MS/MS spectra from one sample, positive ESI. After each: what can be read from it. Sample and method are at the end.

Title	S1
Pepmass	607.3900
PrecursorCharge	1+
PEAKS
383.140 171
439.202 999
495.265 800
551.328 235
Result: Likely formula C38H55O4P ([M+H]+, ion C38H56O4P+). Class: Organic phosphoric acids and derivatives. Eluted at 720 s.
Candidates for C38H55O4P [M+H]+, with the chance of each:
- CC(C)(C)c1ccc(OP(=O)(Oc2ccc(C(C)(C)C)cc2C(C)(C)C)Oc2ccc(C(C)(C)C)cc2C(C)(C)C)cc1 (in silico), p=0.16
- (2-tert-butylphenyl) bis(2,4-ditert-butylphenyl) phosphate, CC(C)(C)c1ccc(OP(=O)(Oc2ccccc2C(C)(C)C)Oc2ccc(C(C)(C)C)cc2C(C)(C)C)c(C(C)(C)C)c1, p=0.04
- none of these, p=0.80
Peaks:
- 551.328 C34H48O4P+ (loss of C4H8)
- 495.265 C30H40O4P+
- 439.202 C26H32O4P+
- 383.140 C22H24O4P+

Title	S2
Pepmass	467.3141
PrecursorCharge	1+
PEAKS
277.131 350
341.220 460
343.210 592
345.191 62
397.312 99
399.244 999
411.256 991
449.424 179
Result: Ion formula probably C30H43O4+. A better scan would help confirm this. Much of the strong signal is not assigned to this ion. Eluted at 716 s.

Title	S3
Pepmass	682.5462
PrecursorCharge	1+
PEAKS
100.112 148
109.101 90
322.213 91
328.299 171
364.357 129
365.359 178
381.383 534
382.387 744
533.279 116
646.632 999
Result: Ion formula probably C37H72N5O6+. Another ion of the same compound would help confirm this. Eluted at 713 s.

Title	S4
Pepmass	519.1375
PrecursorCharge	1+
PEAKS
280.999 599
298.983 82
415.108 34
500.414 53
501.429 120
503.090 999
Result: Likely siloxane background ion. A better scan would help confirm this. Eluted at 684 s.

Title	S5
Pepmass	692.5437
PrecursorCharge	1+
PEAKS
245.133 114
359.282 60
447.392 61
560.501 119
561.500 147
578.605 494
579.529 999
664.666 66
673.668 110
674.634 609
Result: Likely inorganic or metal-containing ion. Eluted at 719 s.

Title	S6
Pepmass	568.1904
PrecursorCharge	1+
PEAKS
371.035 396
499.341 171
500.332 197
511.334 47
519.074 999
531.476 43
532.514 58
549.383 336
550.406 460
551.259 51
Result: Likely siloxane background ion. A better scan would help confirm this. Eluted at 681 s.

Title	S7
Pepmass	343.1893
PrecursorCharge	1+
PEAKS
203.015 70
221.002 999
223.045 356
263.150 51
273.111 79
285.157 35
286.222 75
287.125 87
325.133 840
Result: Composition C21H27O4+; not identified further. A better scan would help confirm this. Much of the strong signal is not assigned to this ion. Eluted at 719 s.

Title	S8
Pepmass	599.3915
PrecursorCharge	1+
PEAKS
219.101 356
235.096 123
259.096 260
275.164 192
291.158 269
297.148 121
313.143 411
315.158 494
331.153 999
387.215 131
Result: Ion formula probably C36H55O7+. Another ion of the same compound would help confirm this. Eluted at 695 s.
Peaks:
- 387.215 C23H31O5+
- 331.153 C19H23O5+
- 315.158 C19H23O4+
- 313.143 C19H21O4+
- 297.148 C19H21O3+
- 291.158 C17H23O4+
- 275.164 C17H23O3+
- 259.096 C15H15O4+
- 235.096 C13H15O4+
- 219.101 C13H15O3+

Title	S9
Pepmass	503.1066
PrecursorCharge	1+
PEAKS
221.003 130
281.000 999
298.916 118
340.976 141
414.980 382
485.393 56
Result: Likely siloxane background ion. A better scan would help confirm this. Eluted at 687 s.

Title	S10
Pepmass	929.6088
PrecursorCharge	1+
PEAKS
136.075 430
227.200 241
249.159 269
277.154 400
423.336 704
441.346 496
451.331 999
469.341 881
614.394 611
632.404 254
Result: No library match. No formula scored well. Low-mass fragments fit 136.075 C8H10NO+. Possible markers: 136.075 (tyrosine immonium). Eluted at 712 s.

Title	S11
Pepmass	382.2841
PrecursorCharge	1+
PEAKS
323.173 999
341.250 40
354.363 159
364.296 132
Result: Ion formula probably C24H36N3O+. A better scan would help confirm this. Much of the strong signal is not assigned to this ion. Eluted at 683 s.

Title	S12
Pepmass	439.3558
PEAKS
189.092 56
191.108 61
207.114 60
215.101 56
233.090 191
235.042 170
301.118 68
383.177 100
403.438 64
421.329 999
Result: Ion formula probably C30H47O2+. A better scan would help confirm this. Much of the strong signal is not assigned to this ion. Eluted at 707 s.

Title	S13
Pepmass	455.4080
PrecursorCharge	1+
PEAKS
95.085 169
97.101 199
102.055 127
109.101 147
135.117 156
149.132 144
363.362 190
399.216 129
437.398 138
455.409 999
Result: Likely formula C28H54O4 ([M+H]+, ion C28H55O4+). Eluted at 711 s.
Peaks:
- 455.409 precursor
- 437.398 C28H53O3+ (loss of H2O)
- 363.362 C25H47O+ (loss of C3H8O3)
- 149.132 C11H17+
- 135.117 C10H15+
- 109.101 C8H13+
- 97.101 C7H13+
- 95.085 C7H11+

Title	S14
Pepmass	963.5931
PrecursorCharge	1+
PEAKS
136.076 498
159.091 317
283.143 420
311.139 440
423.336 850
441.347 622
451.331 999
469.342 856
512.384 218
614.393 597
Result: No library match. No formula scored well. Low-mass fragments fit 159.091 C10H11N2+, 136.076 C8H10NO+. Possible markers: 159.091 (tryptophan immonium), 136.076 (tyrosine immonium). Eluted at 701 s.

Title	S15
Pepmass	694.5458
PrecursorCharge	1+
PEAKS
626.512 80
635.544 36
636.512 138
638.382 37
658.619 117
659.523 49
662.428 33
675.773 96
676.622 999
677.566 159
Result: Likely inorganic or metal-containing ion. Eluted at 697 s.

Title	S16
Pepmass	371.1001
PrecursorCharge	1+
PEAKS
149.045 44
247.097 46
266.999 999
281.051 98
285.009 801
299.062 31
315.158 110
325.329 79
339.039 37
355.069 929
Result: Likely siloxane background ion. Eluted at 694 s.

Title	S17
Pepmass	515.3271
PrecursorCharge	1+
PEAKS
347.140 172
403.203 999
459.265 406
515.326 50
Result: Likely formula C31H47O4P ([M+H]+, ion C31H48O4P+). Eluted at 679 s.
Peaks:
- 515.326 precursor
- 459.265 C27H40O4P+ (loss of C4H8)
- 403.203 C23H32O4P+
- 347.140 C19H24O4P+

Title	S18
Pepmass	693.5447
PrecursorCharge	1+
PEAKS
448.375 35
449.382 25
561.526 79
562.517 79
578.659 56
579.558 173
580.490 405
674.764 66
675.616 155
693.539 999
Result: Likely inorganic or metal-containing ion. Eluted at 728 s.

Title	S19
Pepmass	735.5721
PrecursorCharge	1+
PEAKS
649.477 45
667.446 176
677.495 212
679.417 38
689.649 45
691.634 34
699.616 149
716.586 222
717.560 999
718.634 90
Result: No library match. Tentative formulas, best first: C39H79N2O10+ 0.74. The first would be C39H78N2O10 as [M+H]+. If C39H79N2O10+: peaks explained: 717.560 C39H77N2O9+, 677.495 C35H69N2O10+. Precursor loses H2O to 717.560. Eluted at 699 s.

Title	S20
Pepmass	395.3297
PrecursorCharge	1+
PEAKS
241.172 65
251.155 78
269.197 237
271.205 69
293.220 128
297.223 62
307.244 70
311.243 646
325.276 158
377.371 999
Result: Composition C28H43O+; not identified further. A better scan would help confirm this. Much of the strong signal is not assigned to this ion. Eluted at 724 s.

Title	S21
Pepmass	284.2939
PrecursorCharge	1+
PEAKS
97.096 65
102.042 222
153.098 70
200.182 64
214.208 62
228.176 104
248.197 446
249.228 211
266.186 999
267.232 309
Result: Ion formula probably C18H38NO+. Much of the strong signal is not assigned to this ion. Eluted at 699 s.

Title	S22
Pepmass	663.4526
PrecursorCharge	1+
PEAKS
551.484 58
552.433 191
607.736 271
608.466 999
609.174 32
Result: Composition C42H64O4P+; not identified further. A better scan would help confirm this. Much of the strong signal is not assigned to this ion. Eluted at 717 s.

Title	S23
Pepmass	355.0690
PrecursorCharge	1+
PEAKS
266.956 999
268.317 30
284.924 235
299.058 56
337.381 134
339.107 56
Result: Likely siloxane background ion. A better scan would help confirm this. Eluted at 687 s.

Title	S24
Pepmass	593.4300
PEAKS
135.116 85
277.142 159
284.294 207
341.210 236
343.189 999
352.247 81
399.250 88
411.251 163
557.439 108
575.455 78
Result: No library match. Tentative formulas, best first: C37H57N2O4+ 0.17. Low-mass fragments fit 135.116 C10H15+. Eluted at 715 s.

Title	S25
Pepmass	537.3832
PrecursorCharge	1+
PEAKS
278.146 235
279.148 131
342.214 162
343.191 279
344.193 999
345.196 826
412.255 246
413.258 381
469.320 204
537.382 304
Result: Ion formula probably C35H51O4+. The selected precursor is its M+2 isotope peak. Eluted at 717 s.

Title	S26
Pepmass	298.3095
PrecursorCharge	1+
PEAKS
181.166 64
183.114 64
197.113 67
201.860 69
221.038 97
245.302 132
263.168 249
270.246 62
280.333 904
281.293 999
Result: Ion formula probably C19H40NO+. Eluted at 726 s.

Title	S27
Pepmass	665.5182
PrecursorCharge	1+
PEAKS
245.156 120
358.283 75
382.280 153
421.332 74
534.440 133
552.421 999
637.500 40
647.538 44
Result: Likely formula C37H68N4O6 ([M+H]+, ion C37H69N4O6+). Class: Peptidomimetics. A better scan would help confirm this. Eluted at 704 s.
Peaks:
- 552.421 C30H56N4O5+•
- 534.440 C35H56N3O+
- 382.280 C21H38N2O4+•
- 358.283 C22H36N3O+

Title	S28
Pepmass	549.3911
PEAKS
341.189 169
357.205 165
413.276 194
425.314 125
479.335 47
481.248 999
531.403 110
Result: Ion formula probably C36H53O4+. A better scan would help confirm this. Much of the strong signal is not assigned to this ion. Eluted at 711 s.

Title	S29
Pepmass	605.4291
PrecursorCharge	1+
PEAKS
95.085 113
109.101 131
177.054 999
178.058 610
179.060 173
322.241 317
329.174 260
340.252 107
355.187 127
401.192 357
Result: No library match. No formula scored well. Low-mass fragments fit 109.101 C8H13+, 95.085 C7H11+. Eluted at 705 s.

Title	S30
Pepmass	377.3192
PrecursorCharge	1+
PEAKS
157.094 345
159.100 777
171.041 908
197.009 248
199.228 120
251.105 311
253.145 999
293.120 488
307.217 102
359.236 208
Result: Ion formula probably C28H41+. A better scan would help confirm this. Much of the strong signal is not assigned to this ion. Eluted at 731 s.

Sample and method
Source given for the study: soil microbial community
MS platform: LTQ Orbitrap Velos Pro
Time: 30 min after wet-up
Method: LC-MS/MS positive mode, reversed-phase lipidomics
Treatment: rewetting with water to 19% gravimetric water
Material: arid grassland soil
Data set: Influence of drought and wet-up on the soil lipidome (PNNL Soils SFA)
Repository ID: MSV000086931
